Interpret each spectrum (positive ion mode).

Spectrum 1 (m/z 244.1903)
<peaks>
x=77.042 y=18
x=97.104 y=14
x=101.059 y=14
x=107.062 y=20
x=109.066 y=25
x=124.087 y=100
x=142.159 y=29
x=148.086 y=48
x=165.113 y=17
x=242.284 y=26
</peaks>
Best ion formula, uncertain: C13H26NO3+. It comes off at 520 s.

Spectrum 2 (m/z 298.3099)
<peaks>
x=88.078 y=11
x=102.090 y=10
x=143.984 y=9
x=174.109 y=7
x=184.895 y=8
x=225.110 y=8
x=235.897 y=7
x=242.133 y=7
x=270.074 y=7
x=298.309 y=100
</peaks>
Best ion formula, uncertain: C19H40NO+. It comes off at 540 s.

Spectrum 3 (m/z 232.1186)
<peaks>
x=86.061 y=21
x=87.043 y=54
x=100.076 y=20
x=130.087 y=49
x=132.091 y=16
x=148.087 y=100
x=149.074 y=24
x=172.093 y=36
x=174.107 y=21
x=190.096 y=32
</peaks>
Candidate ion formulas, none certain: C10H18NO5+ (score 0.25, explains 50%). Precursor loses C5H8O4 to 100.076, C6H10O4 to 86.061. Low-mass fragments fit 87.043 C4H7O2+, 86.061 C4H8NO+. It comes off at 558 s.

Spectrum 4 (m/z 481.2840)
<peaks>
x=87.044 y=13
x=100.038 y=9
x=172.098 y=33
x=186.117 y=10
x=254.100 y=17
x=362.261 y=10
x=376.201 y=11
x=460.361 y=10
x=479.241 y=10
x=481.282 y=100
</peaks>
Ion formula C28H43NaO3P+; adduct and structure open. This ion alone may not settle the call. It comes off at 574 s.

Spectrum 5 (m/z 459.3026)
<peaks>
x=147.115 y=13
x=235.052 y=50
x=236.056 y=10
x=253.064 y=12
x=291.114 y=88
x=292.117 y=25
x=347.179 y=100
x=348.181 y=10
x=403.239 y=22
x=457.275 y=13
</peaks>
C28H44O3P+; most likely C28H43O3P as [M+H]+. No structure assigned. Likely class: Benzene and substituted derivatives. It comes off at 574 s.
Ranked candidates for C28H43O3P [M+H]+: 0.49 bis(2,4-ditert-butylphenyl) hydrogen phosphite, CC(C)(C)c1ccc(OP(O)Oc2ccc(C(C)(C)C)cc2C(C)(C)C)c(C(C)(C)C)c1; 0.03 bis(3,5-ditert-butylphenyl) hydrogen phosphite, CC(C)(C)c1cc(OP(O)Oc2cc(C(C)(C)C)cc(C(C)(C)C)c2)cc(C(C)(C)C)c1; 0.03 bis(3,4-ditert-butylphenyl) hydrogen phosphite, CC(C)(C)c1ccc(OP(O)Oc2ccc(C(C)(C)C)c(C(C)(C)C)c2)cc1C(C)(C)C; 0.45 other
Peak assignments: 147.115 = C11H15+; 291.114 = C16H20O3P+ (loss of C12H24); 347.179 = C20H28O3P+ (loss of C8H16); 403.239 = C24H36O3P+ (loss of C4H8)

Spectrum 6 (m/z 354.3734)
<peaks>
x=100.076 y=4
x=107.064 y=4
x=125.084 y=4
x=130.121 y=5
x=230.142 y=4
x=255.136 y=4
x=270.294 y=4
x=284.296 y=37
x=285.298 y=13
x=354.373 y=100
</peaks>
C23H48NO+; most likely C23H47NO as [M+H]+. No structure assigned. It comes off at 590 s.
Ranked candidates for C23H47NO [M+H]+: 0.14 amylamine-C18:0, CCCCCCCCCCCCCCCCCC(=O)NCCCCC; 0.09 N-(3-methylbutyl)octadecanamide, CCCCCCCCCCCCCCCCCC(=O)NCCC(C)C; 0.77 other
Peak assignments: 100.076 = C5H10NO+; 130.121 = C7H16NO+; 284.296 = C18H38NO+ (loss of C5H10); 354.373 = C23H48NO+ precursor

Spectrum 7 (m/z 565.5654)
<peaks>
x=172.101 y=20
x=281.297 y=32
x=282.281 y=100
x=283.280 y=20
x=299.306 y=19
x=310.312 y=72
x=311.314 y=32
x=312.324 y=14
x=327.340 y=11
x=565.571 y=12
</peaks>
Candidate ion formulas, none certain: C36H73N2O2+ (score 0.15, explains 71%). It comes off at 601 s.

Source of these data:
Instrument: maXis
This injection: run type: blank; method: C18 reversed phase, positive mode, LC-MS/MS, maXis Impact
Study: Swab background analysis of catchall buccal swabs
Accession: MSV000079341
